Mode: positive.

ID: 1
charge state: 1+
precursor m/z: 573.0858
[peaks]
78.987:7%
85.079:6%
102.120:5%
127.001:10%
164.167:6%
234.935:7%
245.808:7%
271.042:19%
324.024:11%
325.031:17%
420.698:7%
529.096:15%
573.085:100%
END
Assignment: Ion formula C24H22NaO15+; adduct and structure open. Elutes at 9.4 min.

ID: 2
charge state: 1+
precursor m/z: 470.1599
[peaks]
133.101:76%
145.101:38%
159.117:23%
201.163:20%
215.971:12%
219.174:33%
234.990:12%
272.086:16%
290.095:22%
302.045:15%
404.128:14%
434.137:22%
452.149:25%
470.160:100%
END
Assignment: Low-mass fragments fit 159.117 C12H15+, 145.101 C11H13+, 133.101 C10H13+. No formula scored well. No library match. Elutes at 9.6 min.

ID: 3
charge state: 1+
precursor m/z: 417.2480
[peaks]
81.071:4% "C6H9+"
105.070:12% "C8H9+"
109.101:12% "C8H13+"
119.086:20% "C9H11+"
121.102:4% "C9H13+"
133.101:17% "C10H13+"
145.101:100% "C11H13+"
147.117:10% "C11H15+"
159.117:15% "C12H15+"
201.164:28% "C15H21+"
203.179:21% "C15H23+"
219.174:25% "C15H23O+"
221.190:6% "C15H25O+"
375.853:6%
END
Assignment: Likely formula C21H36O8 ([M+H]+, ion C21H37O8+). Elutes at 9.6 min.

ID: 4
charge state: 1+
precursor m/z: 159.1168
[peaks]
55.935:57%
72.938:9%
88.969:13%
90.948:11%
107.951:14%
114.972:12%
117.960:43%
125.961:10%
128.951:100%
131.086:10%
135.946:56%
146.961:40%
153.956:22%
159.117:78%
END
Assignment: Likely inorganic or metal-containing ion. Elutes at 9.6 min.

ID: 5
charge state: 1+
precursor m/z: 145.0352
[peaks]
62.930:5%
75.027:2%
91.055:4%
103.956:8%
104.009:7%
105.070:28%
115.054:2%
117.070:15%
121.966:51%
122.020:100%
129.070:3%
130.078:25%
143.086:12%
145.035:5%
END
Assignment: No formula scored well. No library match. Elutes at 9.6 min.

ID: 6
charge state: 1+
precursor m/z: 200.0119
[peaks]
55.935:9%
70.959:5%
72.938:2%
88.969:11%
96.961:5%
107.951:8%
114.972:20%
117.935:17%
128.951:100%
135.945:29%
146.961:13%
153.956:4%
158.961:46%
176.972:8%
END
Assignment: Likely inorganic or metal-containing ion. Elutes at 9.9 min.

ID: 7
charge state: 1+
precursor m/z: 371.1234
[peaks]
213.091:3% "C14H13O2+"
217.049:4% "C12H9O4+"
241.086:14% "C15H13O3+"
256.084:4% "C14H12N2O3+•"
257.067:2%
259.096:31% "C15H15O4+"
267.112:3%
282.113:5% "C17H16NO3+ (loss of C2H3NO3)"
284.116:4% "C16H16N2O3+•"
299.140:5% "C17H19N2O3+ (loss of C2O3)"
300.123:16% "C17H18NO4+ (loss of C2HNO2)"
311.067:4% "C16H11N2O5+ (loss of C3H8O)"
318.133:3%
371.124:100% "precursor"
END
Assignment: Tentative composition C19H19N2O6+. This scan alone may not settle the call. Elutes at 9.9 min.

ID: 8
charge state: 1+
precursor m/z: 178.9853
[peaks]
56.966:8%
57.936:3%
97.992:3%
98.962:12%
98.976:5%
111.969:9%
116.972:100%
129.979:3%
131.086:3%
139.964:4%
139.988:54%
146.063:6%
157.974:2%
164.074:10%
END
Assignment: Likely inorganic or metal-containing ion. Elutes at 10.0 min.

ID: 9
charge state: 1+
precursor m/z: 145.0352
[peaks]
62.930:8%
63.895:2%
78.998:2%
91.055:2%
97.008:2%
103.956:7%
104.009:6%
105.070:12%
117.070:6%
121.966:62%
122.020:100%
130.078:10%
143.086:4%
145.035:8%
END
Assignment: No formula scored well. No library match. Elutes at 10.0 min.

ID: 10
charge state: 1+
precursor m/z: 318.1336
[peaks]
71.976:3%
93.998:3%
116.960:3%
143.107:3%
166.157:3%
183.175:4%
227.967:3%
256.060:3%
258.111:5%
271.084:6%
272.128:4%
276.087:100% "C14H14NO5+ (loss of C3H6)"
286.108:59% "C16H16NO4+ (loss of CH4O)"
318.134:10% "precursor"
END
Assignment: Tentative composition C17H20NO5+. Elutes at 10.3 min.

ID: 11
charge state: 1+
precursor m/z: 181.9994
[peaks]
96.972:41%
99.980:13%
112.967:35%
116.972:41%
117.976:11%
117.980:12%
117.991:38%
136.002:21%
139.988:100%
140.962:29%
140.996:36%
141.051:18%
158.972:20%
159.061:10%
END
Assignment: Likely inorganic or metal-containing ion. Elutes at 10.8 min.

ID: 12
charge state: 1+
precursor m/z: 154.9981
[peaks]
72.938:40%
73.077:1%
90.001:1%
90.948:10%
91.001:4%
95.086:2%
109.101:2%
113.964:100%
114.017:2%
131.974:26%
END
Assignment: Likely inorganic or metal-containing ion. Elutes at 10.9 min.

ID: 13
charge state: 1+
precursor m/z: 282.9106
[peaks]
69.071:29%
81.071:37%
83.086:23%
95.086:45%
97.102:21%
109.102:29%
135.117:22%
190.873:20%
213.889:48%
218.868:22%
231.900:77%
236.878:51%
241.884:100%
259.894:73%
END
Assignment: Likely inorganic or metal-containing ion. Elutes at 11.1 min.

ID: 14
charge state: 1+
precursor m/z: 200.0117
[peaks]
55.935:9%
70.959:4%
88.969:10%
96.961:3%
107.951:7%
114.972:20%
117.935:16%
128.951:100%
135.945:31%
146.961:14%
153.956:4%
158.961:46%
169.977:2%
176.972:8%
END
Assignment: Likely inorganic or metal-containing ion. Elutes at 11.2 min.

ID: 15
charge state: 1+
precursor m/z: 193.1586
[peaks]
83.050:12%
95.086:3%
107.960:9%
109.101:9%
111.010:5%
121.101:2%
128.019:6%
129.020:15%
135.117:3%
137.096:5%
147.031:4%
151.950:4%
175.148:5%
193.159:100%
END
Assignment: Ion formula C13H21O+; adduct and structure open. Elutes at 11.3 min.

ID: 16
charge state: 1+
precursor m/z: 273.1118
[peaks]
204.928:6%
213.091:3% "C14H13O2+ (loss of C2H4O2)"
221.931:9%
230.057:5% "C13H10O4+•"
230.094:4% "C14H14O3+•"
231.065:4% "C13H11O4+ (loss of C3H6)"
240.078:4%
241.086:15% "C15H13O3+ (loss of CH4O)"
243.065:6% "C14H11O4+ (loss of C2H6)"
245.118:4% "C15H17O3+ (loss of CO)"
249.925:13%
255.102:20% "C16H15O3+ (loss of H2O)"
258.089:7% "C15H14O4+•"
273.112:100% "precursor"
END
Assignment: Likely formula C16H16O4 ([M+H]+, ion C16H17O4+). Elutes at 11.3 min.

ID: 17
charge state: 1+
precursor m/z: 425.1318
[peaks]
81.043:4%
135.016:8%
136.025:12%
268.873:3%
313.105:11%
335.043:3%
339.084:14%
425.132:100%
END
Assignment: Tentative formulas, best first: C20H22N2NaO7+ (81% of fragment height). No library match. Elutes at 11.3 min.

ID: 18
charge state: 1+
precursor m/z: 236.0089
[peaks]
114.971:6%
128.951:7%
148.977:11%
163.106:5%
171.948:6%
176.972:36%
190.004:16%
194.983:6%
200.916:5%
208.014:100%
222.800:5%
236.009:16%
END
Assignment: Likely inorganic or metal-containing ion. Elutes at 11.5 min.

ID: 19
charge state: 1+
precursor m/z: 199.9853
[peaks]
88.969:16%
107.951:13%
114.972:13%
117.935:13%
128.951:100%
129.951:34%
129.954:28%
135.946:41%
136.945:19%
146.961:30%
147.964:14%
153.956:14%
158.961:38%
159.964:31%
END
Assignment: Likely inorganic or metal-containing ion. Elutes at 11.6 min.

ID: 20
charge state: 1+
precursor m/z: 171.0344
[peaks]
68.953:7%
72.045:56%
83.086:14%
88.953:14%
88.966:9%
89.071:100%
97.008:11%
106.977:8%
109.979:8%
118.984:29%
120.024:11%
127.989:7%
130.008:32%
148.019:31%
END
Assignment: No formula scored well. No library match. Elutes at 11.6 min.

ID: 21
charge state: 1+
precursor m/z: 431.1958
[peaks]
51.023:2% "C4H3+"
69.003:2%
80.056:3%
84.061:3%
90.873:2%
160.076:32% "C10H10NO+"
265.214:2%
272.128:44% "C16H18NO3+"
279.791:2%
344.671:2%
378.967:3%
431.197:100% "precursor"
END
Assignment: Tentative composition C26H27N2O4+. Elutes at 11.7 min.

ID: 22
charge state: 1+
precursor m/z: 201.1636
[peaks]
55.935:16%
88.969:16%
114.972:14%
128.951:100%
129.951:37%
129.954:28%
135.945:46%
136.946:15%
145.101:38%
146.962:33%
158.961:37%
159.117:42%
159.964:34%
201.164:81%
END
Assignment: Likely inorganic or metal-containing ion. Elutes at 11.7 min.

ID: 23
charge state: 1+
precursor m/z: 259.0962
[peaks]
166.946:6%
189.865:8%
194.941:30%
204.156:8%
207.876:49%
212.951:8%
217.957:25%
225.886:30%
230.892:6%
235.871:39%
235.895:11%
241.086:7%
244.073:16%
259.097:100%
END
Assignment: Tentative composition C15H15O4+. This ion alone may not settle the call. Some main peaks are unassigned, so the spectrum may be mixed. Elutes at 11.9 min.

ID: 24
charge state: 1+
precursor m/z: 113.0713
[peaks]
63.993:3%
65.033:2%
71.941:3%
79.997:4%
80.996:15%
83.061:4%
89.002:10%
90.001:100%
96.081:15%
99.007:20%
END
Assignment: Tentative composition C5H9N2O+. This spectrum alone may not be enough to confirm it. Some main peaks are unassigned, so the spectrum may be mixed. Elutes at 12.0 min.

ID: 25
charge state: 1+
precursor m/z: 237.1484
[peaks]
55.935:9%
109.065:9% "C7H9O+"
163.075:7% "C10H11O2+ (loss of C4H10O)"
169.933:9%
173.133:7% "C13H17+ (loss of CH2O2 + H2O)"
183.912:23%
191.143:100% "C13H19O+ (loss of CH2O2)"
193.159:15% "C13H21O+ (loss of CO2)"
201.128:6% "C14H17O+ (loss of 2 H2O)"
201.923:7%
213.923:76%
219.138:36% "C14H19O2+ (loss of H2O)"
231.933:7%
237.149:28% "precursor"
END
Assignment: Likely formula C14H20O3 ([M+H]+, ion C14H21O3+). Elutes at 12.1 min.

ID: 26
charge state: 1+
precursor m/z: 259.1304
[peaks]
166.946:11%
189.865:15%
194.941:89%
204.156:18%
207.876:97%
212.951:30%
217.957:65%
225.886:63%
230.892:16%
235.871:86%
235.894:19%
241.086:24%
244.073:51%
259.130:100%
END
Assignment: Ion formula C14H20NaO3+; adduct and structure open. This ion alone may not settle the call. Elutes at 12.1 min.

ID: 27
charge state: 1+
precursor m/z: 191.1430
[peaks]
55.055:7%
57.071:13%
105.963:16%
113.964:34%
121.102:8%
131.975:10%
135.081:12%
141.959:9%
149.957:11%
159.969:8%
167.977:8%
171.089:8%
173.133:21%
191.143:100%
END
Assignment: Tentative composition C13H19O+. Elutes at 12.1 min.

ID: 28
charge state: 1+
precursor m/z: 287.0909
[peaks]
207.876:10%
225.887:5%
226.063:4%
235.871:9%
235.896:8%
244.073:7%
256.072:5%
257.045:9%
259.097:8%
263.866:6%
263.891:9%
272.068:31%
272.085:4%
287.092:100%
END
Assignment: Ion formula C16H15O5+; adduct and structure open. Elutes at 12.2 min.

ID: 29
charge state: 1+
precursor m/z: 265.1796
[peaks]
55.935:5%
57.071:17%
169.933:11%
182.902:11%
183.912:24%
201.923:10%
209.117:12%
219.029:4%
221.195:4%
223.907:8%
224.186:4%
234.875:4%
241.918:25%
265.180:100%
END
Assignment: Ion formula C16H25O3+; adduct and structure open. This scan alone may not settle the call. Elutes at 12.3 min.

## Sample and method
Sample origin: Gossypium
Acquired on: Q Exactive
Preparation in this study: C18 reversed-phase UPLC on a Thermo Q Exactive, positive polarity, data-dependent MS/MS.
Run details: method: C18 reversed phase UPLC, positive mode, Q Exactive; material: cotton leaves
Title: Massive Cotton pos gutcontent faeces
